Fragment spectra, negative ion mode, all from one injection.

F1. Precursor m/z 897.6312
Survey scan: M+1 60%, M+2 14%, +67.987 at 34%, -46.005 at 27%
> 20 %: 88.9100 / 90.9800 [C3NaO2-] / 92.9780 / 112.0077 / 112.9852 [C2H2NaO4-] / 115.9256 / 183.1301 / 200.1543 / 221.0713 / 384.9998 / 408.4085 / 439.7316 / 463.8300 / 634.0427 / 662.8127
Assignment: Ion formula probably C47H91N2NaO10P-. This ion alone may not settle the call. (p = 0.55). RT 809 s. CE 30.

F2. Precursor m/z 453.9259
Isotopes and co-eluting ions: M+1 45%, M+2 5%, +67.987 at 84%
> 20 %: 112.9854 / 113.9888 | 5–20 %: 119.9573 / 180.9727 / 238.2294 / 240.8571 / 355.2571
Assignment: Reads as inorganic or metal-containing ion. (p = 0.80). RT 809 s. CE 30.

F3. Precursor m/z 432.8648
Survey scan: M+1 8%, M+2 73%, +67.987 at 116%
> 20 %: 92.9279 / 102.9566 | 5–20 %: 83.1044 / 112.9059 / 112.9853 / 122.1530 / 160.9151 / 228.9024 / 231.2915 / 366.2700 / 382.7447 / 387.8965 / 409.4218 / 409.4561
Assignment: Reads as inorganic or metal-containing ion. (p = 0.80). RT 809 s. CE 30.

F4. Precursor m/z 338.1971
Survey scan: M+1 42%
> 20 %: 98.1305 / 140.8316 / 178.1038 / 221.1546 [C14H21O2-] / 235.1213 [C13H17NO3-•] / 280.0896 / 301.7501 | 5–20 %: 312.2373
Assignment: Ion formula probably C18H28NO5-. (p = 0.73). RT 810 s. CE 30.

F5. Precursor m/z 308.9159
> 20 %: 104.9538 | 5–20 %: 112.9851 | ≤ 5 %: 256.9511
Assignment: Reads as inorganic or metal-containing ion. (p = 0.65) The spectrum may be mixed. RT 810 s. CE 30.

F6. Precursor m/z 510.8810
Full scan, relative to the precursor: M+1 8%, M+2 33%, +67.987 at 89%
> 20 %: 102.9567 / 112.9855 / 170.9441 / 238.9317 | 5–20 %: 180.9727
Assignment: Reads as inorganic or metal-containing ion. (p = 0.80). RT 810 s. CE 30.

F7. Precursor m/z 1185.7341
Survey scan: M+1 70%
> 20 %: 152.9956 [C3H6O5P-] / 279.2324 [C18H31O2-] / 433.2353 [C21H38O7P-] | 5–20 %: 131.8594 / 148.0796 / 163.8445 / 177.9751 / 405.9479 [C12H8O12P2-•] / 407.0909 / 462.5307 / 510.5040
Assignment: Ion C63H111O16P2-, likely [M-H]- of C63H112O16P2; structure open. This scan alone may not settle the call. (p = 0.71). RT 811 s. CE 30.
Structure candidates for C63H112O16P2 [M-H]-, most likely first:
  CCCCCC=CCC=CCCCCCCCC(=O)OCC(O)COP(=O)(O)OCC(O)COP(=O)(O)OCC(COC(=O)CCCCCCCC=CCC=CCCCCC)OC(=O)CCCCCCCC=CCC=CCCCCC: 25%
  1,2,2'-trilinoleoyl-,1'-monolysocardiolipin, CCCCCC=CCC=CCCCCCCCC(=O)OCC(COP(=O)(O)OCC(O)COP(=O)(O)OCC(CO)OC(=O)CCCCCCCC=CCC=CCCCCC)OC(=O)CCCCCCCC=CCC=CCCCCC: 6%
  something else: 69%

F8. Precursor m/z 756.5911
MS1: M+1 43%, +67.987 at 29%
> 20 %: 279.2329 [C18H31O2-] / 281.2486 [C18H33O2-] / 710.6673 | 5–20 %: 82.9470 / 209.8806 / 326.1489 / 397.1701 / 409.9652 / 409.9920 / 446.7980 / 482.0898 / 494.3579 / 530.4781 / 703.4977
Assignment: Ion C43H83NO7P-, likely [M-H]- of C43H84NO7P; structure open. This scan alone may not settle the call. (p = 0.92). RT 811 s. CE 30.

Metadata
Species: Helicoverpa armigera
Instrument: Thermo Fusion Tribrid Orbitrap
Sample: time: early response (0.5-6 h); method: negative mode; treatment: artificial diet with rCanPI-7 protease inhibitor; medium: artificial diet; material: whole larvae; chromatography: Reversed phase; ACQUITY UPLC HSS T3 (100 x 2.1mm,1.8um)
Dataset: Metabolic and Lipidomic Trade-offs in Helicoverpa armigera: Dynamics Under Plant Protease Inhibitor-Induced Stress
